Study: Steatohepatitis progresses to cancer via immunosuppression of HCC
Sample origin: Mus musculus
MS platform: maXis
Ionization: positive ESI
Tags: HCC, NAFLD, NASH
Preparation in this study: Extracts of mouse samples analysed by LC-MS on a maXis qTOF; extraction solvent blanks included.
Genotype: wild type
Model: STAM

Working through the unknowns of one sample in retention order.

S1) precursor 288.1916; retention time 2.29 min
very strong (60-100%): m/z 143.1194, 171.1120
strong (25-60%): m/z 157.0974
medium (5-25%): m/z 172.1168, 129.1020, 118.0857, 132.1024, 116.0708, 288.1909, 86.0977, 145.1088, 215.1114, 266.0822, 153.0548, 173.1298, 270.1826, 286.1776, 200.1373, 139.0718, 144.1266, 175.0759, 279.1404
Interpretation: Ion C13H26N3O4+, likely [M+H]+ of C13H25N3O4; structure open. This scan alone may not settle the call.
Fragment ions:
  86.0977 C5H12N+
  116.0708 C5H10NO2+ (C8H16N2O2 lost)
  129.1020 C6H13N2O+ (C7H13NO3 lost)
  132.1024 C6H14NO2+ (C7H12N2O2 lost)
  139.0718 C3H11N2O4+ (C10H15N lost)
  143.1194 C7H15N2O+ (C6H11NO3 lost)
  153.0548 C8H9O3+ (C5H17N3O lost)
  157.0974 C7H13N2O2+ (C6H13NO2 lost)
  173.1298 C8H17N2O2+ (C5H9NO2 lost)
  270.1826 C13H24N3O3+ (H2O lost)
  288.1909 C13H26N3O4+ precursor
Candidates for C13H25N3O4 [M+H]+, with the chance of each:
  Ile-Gly-Val, CCC(C)C(N)C(=O)NCC(=O)NC(C(=O)O)C(C)C 0.10
  Gly-Ile-Val, CCC(C)C(NC(=O)CN)C(=O)NC(C(=O)O)C(C)C 0.06
  Gly-Leu-Val, CC(C)CC(NC(=O)CN)C(=O)NC(C(=O)O)C(C)C 0.04
  Leu-Gly-Val, CC(C)CC(N)C(=O)NCC(=O)NC(C(=O)O)C(C)C 0.04
  something else 0.76

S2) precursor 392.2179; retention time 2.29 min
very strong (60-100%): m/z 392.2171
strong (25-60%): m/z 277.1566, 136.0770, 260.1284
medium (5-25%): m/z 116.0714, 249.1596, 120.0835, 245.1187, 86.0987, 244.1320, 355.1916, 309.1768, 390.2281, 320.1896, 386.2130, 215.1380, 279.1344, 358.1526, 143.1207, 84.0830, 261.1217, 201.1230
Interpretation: Fragments with one fitting formula: 116.0714 C5H10NO2+. No confident formula. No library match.

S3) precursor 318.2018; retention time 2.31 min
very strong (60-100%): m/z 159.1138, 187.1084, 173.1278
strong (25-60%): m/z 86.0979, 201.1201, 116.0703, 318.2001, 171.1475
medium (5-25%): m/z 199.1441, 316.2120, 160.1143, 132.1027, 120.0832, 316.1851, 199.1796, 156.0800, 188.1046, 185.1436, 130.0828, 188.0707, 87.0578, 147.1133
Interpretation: Composition C14H28N3O5+; not identified further. This scan alone may not settle the call.

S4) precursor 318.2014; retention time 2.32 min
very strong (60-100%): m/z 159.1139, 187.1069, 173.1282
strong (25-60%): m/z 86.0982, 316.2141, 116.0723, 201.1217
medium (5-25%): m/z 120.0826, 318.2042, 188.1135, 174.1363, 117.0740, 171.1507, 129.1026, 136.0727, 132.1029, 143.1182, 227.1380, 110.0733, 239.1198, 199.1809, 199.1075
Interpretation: Composition C14H28N3O5+; not identified further. This scan alone may not settle the call.

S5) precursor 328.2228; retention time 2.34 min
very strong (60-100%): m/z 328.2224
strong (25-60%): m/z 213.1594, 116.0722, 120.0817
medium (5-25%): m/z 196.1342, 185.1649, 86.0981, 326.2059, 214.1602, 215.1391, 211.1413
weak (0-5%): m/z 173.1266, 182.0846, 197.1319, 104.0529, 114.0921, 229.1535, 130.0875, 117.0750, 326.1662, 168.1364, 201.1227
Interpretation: Fragments with one fitting formula: 120.0817 C8H10N+, 114.0921 C6H12NO+. No confident formula. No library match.

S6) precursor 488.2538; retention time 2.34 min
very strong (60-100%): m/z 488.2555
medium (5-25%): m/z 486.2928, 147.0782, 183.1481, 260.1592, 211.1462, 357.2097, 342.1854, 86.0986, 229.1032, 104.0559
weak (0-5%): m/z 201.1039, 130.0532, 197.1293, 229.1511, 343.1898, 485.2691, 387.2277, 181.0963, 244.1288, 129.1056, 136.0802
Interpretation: Tentative composition C21H38N5O6S+.
Fragment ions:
  130.0532 C8H6N2+•
  136.0802 C5H14NOS+
  181.0963 C7H11N5O+•
  197.1293 C10H17N2O2+
  201.1039 C12H13N2O+
  244.1288 C16H20S+•
  260.1592 C17H24S+•
  342.1854 C16H28N3O3S+ (C5H10N2O3 lost)
  488.2555 C21H38N5O6S+ precursor

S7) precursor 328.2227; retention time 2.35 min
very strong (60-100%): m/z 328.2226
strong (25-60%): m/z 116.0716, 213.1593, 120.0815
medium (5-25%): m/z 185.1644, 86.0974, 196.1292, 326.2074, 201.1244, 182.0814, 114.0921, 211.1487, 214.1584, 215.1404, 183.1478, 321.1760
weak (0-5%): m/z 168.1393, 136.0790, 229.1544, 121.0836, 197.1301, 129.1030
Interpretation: Tentatively Ile-Val-Pro, CCC(C)C(N)C(=O)NC(C(=O)N1CCCC1C(=O)O)C(C)C or a related isomer (C16H29N3O4, [M+H]+).
Fragment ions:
  86.0974 C5H12N+
  114.0921 C6H12NO+
  116.0716 C5H10NO2+
  120.0815 C8H10N+
  129.1030 C6H13N2O+ (C10H17NO3 lost)
  168.1393 C10H18NO+ (C6H12N2O3 lost)
  182.0814 C9H12NO3+ (C7H18N2O lost)
  196.1292 C6H18N3O4+ (C10H12 lost)
  201.1244 C9H17N2O3+ (C7H13NO lost)
  215.1404 C10H19N2O3+ (C6H11NO lost)
  328.2226 C16H30N3O4+ precursor
Candidates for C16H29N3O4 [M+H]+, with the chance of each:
  Leu-Val-Pro, CC(C)CC(N)C(=O)NC(C(=O)N1CCCC1C(=O)O)C(C)C 0.06
  Ile-Val-Pro, CCC(C)C(N)C(=O)NC(C(=O)N1CCCC1C(=O)O)C(C)C 0.06
  something else 0.88

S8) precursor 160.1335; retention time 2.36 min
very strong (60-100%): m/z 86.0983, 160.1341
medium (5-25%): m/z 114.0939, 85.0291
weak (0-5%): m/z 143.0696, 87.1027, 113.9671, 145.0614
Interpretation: Composition C8H18NO2+; not identified further. This scan alone may not settle the call. Some main peaks are unassigned, so the spectrum may be mixed.
